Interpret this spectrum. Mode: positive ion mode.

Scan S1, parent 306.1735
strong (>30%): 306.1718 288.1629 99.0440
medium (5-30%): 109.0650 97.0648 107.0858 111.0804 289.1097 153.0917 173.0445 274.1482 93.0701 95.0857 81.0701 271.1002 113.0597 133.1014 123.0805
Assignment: Best ion formula, uncertain: C14H28NO4S+. A better scan would help confirm this. Observed at 327 s.
Peak assignments: 81.0701 C6H9+; 93.0701 C7H9+; 95.0857 C7H11+; 97.0648 C6H9O+; 99.0440 C5H7O2+; 107.0858 C8H11+ loss of C6H17NO4S; 109.0650 C7H9O+ loss of C7H19NO3S; 111.0804 C7H11O+ loss of C7H17NO3S; 113.0597 C6H9O2+ loss of C8H19NO2S; 153.0917 C9H13O2+ loss of C5H15NO2S; 274.1482 C13H24NO3S+ loss of CH4O; 288.1629 C14H26NO3S+ loss of H2O; 306.1718 C14H28NO4S+ (precursor)

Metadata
Source given for the study: environmental samples
Acquired on: Q Exactive
Study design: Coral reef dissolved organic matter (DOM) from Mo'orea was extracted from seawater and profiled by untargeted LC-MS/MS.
Method: Q Exactive LC-MS/MS, PPL extract
Setting: coral reef, Mo'orea
Material: seawater DOM (PPL extract)
Project: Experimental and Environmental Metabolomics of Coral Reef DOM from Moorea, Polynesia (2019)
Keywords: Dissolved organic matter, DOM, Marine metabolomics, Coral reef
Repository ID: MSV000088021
